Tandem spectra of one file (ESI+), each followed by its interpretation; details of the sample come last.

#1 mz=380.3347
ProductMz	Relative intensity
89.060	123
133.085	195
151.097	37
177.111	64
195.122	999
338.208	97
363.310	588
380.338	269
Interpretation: [M+NH4]+ of C20H42O5; probably 3,6,9,12-Tetraoxatetracosan-1-ol, CCCCCCCCCCCCOCCOCCOCCOCCO or a near isomer. Likely class: Organooxygen compounds. (p = 0.79). Retention 1.8 min.
Fragment ions: 380.338 C20H46NO5+ (precursor); 363.310 C20H43O5+; 195.122 C8H19O5+
Candidates for C20H42O5 [M+NH4]+, with the chance of each: 3,6,9,12-Tetraoxatetracosan-1-ol, CCCCCCCCCCCCOCCOCCOCCOCCO, p=79%; 2-[2-[2-[2-(3-methylundecoxy)ethoxy]ethoxy]ethoxy]ethanol, CCCCCCCCC(C)CCOCCOCCOCCOCCO, p=4%; other, p=17%

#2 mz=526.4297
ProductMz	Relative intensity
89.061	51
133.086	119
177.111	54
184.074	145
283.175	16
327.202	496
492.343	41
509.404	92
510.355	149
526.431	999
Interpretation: Ion C27H60NO8+, likely [M+NH4]+ of C27H56O8; structure open. (p = 0.88). Retention 2.0 min.
Fragment ions: 526.431 C27H60NO8+ (precursor); 509.404 C27H57O8+; 327.202 C14H31O8+; 184.074 C9H12O4+•

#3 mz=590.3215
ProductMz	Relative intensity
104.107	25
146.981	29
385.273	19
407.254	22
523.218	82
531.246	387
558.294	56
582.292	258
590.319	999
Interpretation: A weak lead: LPC 22:6, C30H50NO7P, [M+Na]+. (p = 0.58). Retention 1.2 min.
Fragment ions: 590.319 C30H50NNaO7P+ (precursor); 558.294 C29H46NNaO6P+; 531.246 C27H41NaO7P+; 385.273 C25H37O3+; 146.981 C2H5NaO4P+; 104.107 C5H14NO+

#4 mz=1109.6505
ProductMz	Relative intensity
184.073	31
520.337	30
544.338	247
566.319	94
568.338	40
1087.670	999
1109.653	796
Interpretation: Ion formula C56H100N2NaO14P2+; adduct and structure open. This ion alone may not settle the call. Much of the strong signal is not assigned to this ion. Retention 1.2 min.

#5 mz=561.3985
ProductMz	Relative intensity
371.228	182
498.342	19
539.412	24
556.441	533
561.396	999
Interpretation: Tentative composition C28H58NaO9+. Retention 1.6 min.

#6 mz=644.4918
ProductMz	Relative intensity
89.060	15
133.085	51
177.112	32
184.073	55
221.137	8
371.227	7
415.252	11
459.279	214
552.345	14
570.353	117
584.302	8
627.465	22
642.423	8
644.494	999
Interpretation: Ion C32H70NO11+, likely [M+NH4]+ of C32H66O11; structure open. Likely class: Organooxygen compounds. (p = 0.84). Retention 1.5 min.
Fragment ions: 644.494 C32H70NO11+ (precursor); 627.465 C32H67O11+; 459.279 C20H43O11+; 415.252 C18H39O10+; 184.073 C9H12O4+•; 177.112 C8H17O4+; 133.085 C6H13O3+; 89.060 C4H9O2+
Candidates for C32H66O11 [M+NH4]+, with the chance of each: CCCCCCCCCCCCOCCOCCOCCOCCOCCOCCOCCOCCOCCOCCO, p=30%; CCCCCCCCCCC(C)OCCOCCOCCOCCOCCOCCOCCOCCOCCOCCO (in silico), p=3%; CC(C)CC(C)CC(CC(C)C)OCCOCCOCCOCCOCCOCCOCCOCCOCCOCCO, p=3%; other, p=64%

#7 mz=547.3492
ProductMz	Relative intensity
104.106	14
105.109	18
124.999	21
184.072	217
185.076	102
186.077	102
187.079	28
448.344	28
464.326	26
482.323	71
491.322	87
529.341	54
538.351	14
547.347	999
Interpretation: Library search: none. No confident formula. Small ions: 104.106 C5H14NO+. Retention 1.2 min.

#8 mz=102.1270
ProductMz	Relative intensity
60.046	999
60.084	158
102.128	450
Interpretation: Tentative composition C6H16N+. Much of the strong signal is not assigned to this ion. Retention 1.2 min.

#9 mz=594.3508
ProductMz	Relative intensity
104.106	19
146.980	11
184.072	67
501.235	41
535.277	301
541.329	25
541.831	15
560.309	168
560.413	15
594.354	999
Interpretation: A weak lead: LPC 22:4, C30H54NO7P, [M+Na]+. This ion alone may not settle the call. (p = 0.53). Retention 1.9 min.
Fragment ions: 594.354 C30H54NNaO7P+ (precursor); 541.329 C29H50O7P+; 535.277 C27H45NaO7P+; 104.106 C5H14NO+

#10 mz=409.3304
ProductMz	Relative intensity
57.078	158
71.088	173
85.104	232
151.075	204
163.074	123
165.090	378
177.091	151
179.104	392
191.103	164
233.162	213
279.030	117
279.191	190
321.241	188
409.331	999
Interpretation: Tentative composition C25H45O4+. This scan alone may not settle the call. Retention 2.0 min.

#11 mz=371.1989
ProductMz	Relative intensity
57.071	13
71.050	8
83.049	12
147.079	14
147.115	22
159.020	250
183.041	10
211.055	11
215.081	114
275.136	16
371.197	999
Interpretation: Reads as metal adduct ion. (p = 0.51). Retention 1.3 min.

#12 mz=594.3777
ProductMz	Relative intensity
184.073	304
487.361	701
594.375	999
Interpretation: Tentative composition C29H57NO9P+. Retention 2.1 min.

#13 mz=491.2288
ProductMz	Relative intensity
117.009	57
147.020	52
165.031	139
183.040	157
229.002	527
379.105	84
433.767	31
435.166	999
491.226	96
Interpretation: Tentative composition C23H41O7P2+. Retention 2.0 min.

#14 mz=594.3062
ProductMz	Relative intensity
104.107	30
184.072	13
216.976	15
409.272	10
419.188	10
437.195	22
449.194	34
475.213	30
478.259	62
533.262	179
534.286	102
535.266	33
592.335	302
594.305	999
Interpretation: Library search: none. No confident formula. Neutral losses: C2H4O2 to 534.286. Small ions: 104.107 C5H14NO+. Retention 1.6 min.

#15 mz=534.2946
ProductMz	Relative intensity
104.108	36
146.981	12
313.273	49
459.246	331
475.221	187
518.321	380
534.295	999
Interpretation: Tentative composition C24H50KNO7P+. This scan alone may not settle the call. Retention 1.6 min.

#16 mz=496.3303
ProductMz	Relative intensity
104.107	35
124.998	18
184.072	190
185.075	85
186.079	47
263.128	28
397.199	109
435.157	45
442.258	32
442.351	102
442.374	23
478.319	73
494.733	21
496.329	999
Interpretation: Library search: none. No confident formula. Neutral losses: H2O to 478.319. Small ions: 104.107 C5H14NO+. Retention 1.2 min.

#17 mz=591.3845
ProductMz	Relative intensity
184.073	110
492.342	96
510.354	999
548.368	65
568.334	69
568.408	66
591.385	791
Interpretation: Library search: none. Candidate ion formulas, none certain: C29H55N2O10+ (score 0.14, explains 73%). Retention 2.0 min.

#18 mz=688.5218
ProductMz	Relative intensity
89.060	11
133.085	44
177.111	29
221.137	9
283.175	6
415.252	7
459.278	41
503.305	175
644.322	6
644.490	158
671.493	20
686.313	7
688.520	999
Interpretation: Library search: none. No confident formula. Neutral losses: NH3 to 671.493. Small ions: 89.060 C4H9O2+. Retention 1.5 min.

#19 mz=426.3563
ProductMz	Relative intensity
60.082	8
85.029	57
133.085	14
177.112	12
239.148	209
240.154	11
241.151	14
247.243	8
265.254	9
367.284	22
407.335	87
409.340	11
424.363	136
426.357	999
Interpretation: Tentative composition C25H48NO4+. Retention 1.8 min.

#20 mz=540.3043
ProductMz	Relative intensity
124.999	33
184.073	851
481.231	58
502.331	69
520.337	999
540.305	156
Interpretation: Tentative composition C26H48NNaO7P+. Retention 1.1 min.

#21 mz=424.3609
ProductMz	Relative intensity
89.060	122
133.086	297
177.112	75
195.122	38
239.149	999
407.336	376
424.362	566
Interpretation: [M+NH4]+ of C22H46O6; probably Laureth-5, CCCCCCCCCCCCOCCOCCOCCOCCOCCO or a near isomer. Likely class: Organooxygen compounds. (p = 0.78). Retention 1.8 min.
Fragment ions: 424.362 C22H50NO6+ (precursor); 407.336 C22H47O6+; 239.149 C10H23O6+
Candidates for C22H46O6 [M+NH4]+, with the chance of each: Laureth-5, CCCCCCCCCCCCOCCOCCOCCOCCOCCO, p=78%; CCCCCCCCCCC(C)OCCOCCOCCOCCOCCO, p=4%; other, p=18%

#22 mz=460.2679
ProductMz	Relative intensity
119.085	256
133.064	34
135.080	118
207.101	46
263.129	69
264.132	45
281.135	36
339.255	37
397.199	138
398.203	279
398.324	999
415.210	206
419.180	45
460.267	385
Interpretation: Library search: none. No confident formula. Neutral losses: C2H7N to 415.210. Small ions: 119.085 C9H11+. Retention 1.1 min.

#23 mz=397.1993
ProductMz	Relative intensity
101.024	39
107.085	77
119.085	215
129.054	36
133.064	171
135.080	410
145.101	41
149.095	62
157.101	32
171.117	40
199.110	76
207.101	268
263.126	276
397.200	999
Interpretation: Tentative composition C24H29O5+. (p = 0.58). Retention 1.1 min.
Fragment ions: 397.200 C24H29O5+ (precursor); 263.126 C15H19O4+; 207.101 C12H15O3+; 171.117 C13H15+; 157.101 C12H13+; 149.095 C10H13O+; 145.101 C11H13+; 135.080 C9H11O+; 133.064 C9H9O+; 129.054 C6H9O3+; 119.085 C9H11+; 107.085 C8H11+; 101.024 C4H5O3+
Candidates for C24H30O6 [M+H-H2O]+, with the chance of each: Dimethyldibenzylidene sorbitol, Cc1ccc(C2OC3COC(c4ccc(C)c(C)c4)OC3C(C(O)CO)O2)cc1C, p=10%; Cc1cc(C)cc(C2OC3COC(c4cc(C)cc(C)c4)OC3C(C(O)CO)O2)c1, p=3%; other, p=87%

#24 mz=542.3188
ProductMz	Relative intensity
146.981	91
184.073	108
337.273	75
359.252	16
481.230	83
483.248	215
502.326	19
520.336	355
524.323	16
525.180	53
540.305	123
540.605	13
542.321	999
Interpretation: Ion formula C26H50NNaO7P+; adduct and structure open. Retention 1.1 min.

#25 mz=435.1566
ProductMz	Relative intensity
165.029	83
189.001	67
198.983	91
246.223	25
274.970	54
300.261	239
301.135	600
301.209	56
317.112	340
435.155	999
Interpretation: Tentative composition C24H28KO5+. This ion alone may not settle the call. Retention 1.2 min.

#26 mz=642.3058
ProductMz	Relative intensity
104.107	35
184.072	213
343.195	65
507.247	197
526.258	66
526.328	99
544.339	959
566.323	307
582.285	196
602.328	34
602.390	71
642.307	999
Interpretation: Tentative composition C38H44NO8+. This ion alone may not settle the call. Retention 1.2 min.

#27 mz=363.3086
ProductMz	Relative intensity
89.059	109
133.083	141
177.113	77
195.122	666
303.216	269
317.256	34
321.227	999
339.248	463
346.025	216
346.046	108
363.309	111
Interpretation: Tentative composition C20H43O5+. This ion alone may not settle the call. Much of the strong signal is not assigned to this ion. Retention 1.8 min.

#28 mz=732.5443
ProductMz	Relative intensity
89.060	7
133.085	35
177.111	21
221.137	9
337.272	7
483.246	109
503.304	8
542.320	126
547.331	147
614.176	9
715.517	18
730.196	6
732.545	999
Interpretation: Tentative composition C36H78NO13+. Retention 1.5 min.

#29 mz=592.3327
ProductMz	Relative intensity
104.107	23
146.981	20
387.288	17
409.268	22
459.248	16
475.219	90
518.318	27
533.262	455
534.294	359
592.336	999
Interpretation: A weak lead: LPC 22:5, C30H52NO7P, [M+Na]+. (p = 0.51). Retention 1.6 min.
Fragment ions: 592.336 C30H52NNaO7P+ (precursor); 534.294 C27H46NNaO6P+; 533.262 C27H43NaO7P+; 475.219 C24H37NaO6P+; 146.981 C2H5NaO4P+; 104.107 C5H14NO+

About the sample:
Sample origin: Mus musculus
Material: plasma
Time: 10 months
Treatment: maternal Western diet plus BPA
Data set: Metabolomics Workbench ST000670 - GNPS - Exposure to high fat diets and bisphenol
